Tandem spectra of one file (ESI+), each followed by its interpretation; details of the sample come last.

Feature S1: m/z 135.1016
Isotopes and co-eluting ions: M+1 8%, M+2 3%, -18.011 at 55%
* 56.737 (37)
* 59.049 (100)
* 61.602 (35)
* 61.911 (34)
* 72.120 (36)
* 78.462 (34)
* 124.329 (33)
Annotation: The ion is C6H15O3+. This scan alone may not settle the call. Some main peaks are unassigned, so the spectrum may be mixed. Elutes at 18.8 min. Collision energy 35.

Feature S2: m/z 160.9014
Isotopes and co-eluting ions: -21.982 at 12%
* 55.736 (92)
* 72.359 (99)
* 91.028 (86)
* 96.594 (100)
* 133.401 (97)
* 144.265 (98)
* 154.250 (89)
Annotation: Likely inorganic or metal-containing ion. This scan alone may not settle the call. Elutes at 18.8 min. Collision energy 35.

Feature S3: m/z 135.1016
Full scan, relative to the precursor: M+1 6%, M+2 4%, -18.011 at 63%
* 59.049 (100) (C3H7O+)
* 60.125 (30)
* 62.898 (34)
* 108.261 (30)
Annotation: C6H15O3+; most likely C6H14O3 as [M+H]+. No structure assigned. This scan alone may not settle the call. Elutes at 18.7 min. Collision energy 35.
Ranked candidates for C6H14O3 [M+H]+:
1,2,6-Hexanetriol, OCCCCC(O)CO 31%
Diglyme, COCCOCCOC 13%
poly(propylene glycol) macromolecule, CC(O)COC(C)CO 6%
none of these 50%

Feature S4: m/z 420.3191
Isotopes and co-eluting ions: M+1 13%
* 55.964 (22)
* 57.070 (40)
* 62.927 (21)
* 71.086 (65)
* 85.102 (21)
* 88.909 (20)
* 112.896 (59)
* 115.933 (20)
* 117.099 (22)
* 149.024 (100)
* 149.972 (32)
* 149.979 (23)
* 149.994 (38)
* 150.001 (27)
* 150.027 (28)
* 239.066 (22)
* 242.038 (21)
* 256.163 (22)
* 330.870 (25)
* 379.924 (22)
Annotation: The ion is C26H43O4+. What was isolated is the M+1 isotope of that ion. Elutes at 18.7 min. Collision energy 35.

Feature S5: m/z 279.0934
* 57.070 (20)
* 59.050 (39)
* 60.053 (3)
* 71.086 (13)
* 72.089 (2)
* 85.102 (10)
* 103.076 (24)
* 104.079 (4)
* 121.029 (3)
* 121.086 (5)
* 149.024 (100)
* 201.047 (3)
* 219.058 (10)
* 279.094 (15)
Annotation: Tentative composition C18H16OP+. Some main peaks are unassigned, so the spectrum may be mixed. The spectrum may be mixed. Elutes at 18.7 min. Collision energy 35.

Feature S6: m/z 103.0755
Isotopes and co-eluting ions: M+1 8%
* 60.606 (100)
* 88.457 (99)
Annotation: The ion is C5H11O2+. This scan alone may not settle the call. Some main peaks are unassigned, so the spectrum may be mixed. Elutes at 18.8 min. Collision energy 35.

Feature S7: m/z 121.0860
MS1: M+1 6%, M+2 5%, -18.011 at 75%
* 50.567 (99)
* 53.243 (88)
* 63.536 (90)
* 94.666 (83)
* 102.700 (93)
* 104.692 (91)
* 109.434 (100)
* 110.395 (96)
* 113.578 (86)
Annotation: Tentative composition C5H13O3+. This scan alone may not settle the call. Some main peaks are unassigned, so the spectrum may be mixed. Elutes at 18.8 min. Collision energy 35.

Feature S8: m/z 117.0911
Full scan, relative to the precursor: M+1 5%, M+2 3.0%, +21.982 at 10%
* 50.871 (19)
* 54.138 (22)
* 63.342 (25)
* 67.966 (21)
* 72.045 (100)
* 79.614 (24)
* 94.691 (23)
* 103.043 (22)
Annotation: C6H13O2+; most likely C6H12O2 as [M+H]+. No structure assigned. Some main peaks are unassigned, so the spectrum may be mixed. Elutes at 18.6 min. Collision energy 35.

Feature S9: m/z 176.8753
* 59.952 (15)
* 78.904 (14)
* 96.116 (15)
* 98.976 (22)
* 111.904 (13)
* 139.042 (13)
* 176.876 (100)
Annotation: Likely inorganic or metal-containing ion. Elutes at 18.7 min. Collision energy 35.

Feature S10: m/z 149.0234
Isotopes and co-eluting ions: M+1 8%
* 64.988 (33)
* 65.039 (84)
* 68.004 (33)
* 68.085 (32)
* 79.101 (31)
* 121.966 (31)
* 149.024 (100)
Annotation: The ion is C8H5O3+. Possibly formed in the source. Elutes at 18.7 min. Collision energy 35.

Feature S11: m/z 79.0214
* 50.084 (10)
* 50.629 (10)
* 61.011 (13) (C2H5S+)
* 63.998 (100)
* 65.030 (10)
* 65.339 (11)
* 65.576 (11)
* 79.022 (68) (precursor)
Annotation: Tentatively Dimethyl sulfoxide, C[S+](C)[O-] or a related isomer (C2H6OS, [M+H]+). Elutes at 18.7 min. Collision energy 35.
Ranked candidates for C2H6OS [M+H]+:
Dimethyl sulfoxide, C[S+](C)[O-] 49%
2-Mercaptoethanol, OCCS 27%
C=S(C)O 4%
none of these 20%

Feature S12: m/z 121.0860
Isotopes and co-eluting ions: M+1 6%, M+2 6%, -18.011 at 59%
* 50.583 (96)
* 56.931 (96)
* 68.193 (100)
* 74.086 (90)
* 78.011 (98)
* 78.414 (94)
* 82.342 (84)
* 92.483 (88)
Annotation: Tentative composition C5H13O3+. Some main peaks are unassigned, so the spectrum may be mixed. Elutes at 18.6 min. Collision energy 35.

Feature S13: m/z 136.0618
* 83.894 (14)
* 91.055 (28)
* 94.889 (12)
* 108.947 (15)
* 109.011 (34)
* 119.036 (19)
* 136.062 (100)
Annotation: The ion is C5H6N5+. The spectrum may be mixed. Elutes at 18.8 min. Collision energy 35.

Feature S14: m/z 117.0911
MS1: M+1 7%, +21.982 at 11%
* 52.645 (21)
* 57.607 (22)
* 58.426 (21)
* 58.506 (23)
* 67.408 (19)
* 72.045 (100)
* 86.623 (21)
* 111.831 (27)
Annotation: The ion is C6H13O2+. This scan alone may not settle the call. Some main peaks are unassigned, so the spectrum may be mixed. Elutes at 18.7 min. Collision energy 35.

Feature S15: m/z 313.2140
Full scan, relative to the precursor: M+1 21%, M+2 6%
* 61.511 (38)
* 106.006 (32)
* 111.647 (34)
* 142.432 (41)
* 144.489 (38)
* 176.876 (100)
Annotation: The ion is C16H34KO3+. This ion alone may not settle the call. Some main peaks are unassigned, so the spectrum may be mixed. Elutes at 18.7 min. Collision energy 35.

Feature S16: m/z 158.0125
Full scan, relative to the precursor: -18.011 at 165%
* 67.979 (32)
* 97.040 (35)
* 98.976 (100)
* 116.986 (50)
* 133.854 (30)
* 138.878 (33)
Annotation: Likely inorganic or metal-containing ion. Elutes at 18.7 min. Collision energy 35.

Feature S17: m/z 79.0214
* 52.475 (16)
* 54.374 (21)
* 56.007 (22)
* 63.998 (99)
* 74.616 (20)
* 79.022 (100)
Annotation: The ion is C2H7OS+. Elutes at 18.6 min. Collision energy 35.
Ranked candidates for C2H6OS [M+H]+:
Dimethyl sulfoxide, C[S+](C)[O-] 15%
2-Mercaptoethanol, OCCS 7%
none of these 78%

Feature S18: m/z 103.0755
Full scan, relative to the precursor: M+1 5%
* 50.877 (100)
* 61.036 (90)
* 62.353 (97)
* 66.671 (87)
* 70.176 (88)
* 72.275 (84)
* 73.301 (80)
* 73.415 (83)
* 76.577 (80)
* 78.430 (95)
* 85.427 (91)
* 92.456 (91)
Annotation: Tentative composition C5H11O2+. This scan alone may not settle the call. Some main peaks are unassigned, so the spectrum may be mixed. Elutes at 18.6 min. Collision energy 35.

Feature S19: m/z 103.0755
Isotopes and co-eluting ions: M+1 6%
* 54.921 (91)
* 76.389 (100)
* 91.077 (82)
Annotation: The ion is C5H11O2+. This scan alone may not settle the call. Some main peaks are unassigned, so the spectrum may be mixed. Elutes at 18.7 min. Collision energy 35.

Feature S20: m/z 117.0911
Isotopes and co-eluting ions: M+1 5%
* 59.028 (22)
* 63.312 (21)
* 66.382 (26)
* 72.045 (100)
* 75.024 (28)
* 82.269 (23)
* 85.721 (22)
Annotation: C6H13O2+; most likely C6H12O2 as [M+H]+. No structure assigned. Some main peaks are unassigned, so the spectrum may be mixed. Elutes at 18.8 min. Collision energy 35.

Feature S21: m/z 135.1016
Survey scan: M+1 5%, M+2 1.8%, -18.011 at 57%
* 59.049 (100) (C3H7O+)
* 61.993 (26)
* 73.010 (25)
* 114.858 (24)
Annotation: C6H15O3+; most likely C6H14O3 as [M+H]+. No structure assigned. Elutes at 18.6 min. Collision energy 35.
Ranked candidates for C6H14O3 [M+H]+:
1,2,6-Hexanetriol, OCCCCC(O)CO 35%
Diglyme, COCCOCCOC 17%
poly(propylene glycol) macromolecule, CC(O)COC(C)CO 7%
none of these 41%

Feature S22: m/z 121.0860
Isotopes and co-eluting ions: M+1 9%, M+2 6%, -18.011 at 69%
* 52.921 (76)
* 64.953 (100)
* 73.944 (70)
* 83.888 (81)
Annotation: Tentative composition C5H13O3+. Some main peaks are unassigned, so the spectrum may be mixed. Elutes at 18.7 min. Collision energy 35.

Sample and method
Organism: Vibrio cholerae
Instrument: Thermo Fusion Orbitrap
Method: hilic pos
Material: bacterial cells
Strain: N16961 background
Sample: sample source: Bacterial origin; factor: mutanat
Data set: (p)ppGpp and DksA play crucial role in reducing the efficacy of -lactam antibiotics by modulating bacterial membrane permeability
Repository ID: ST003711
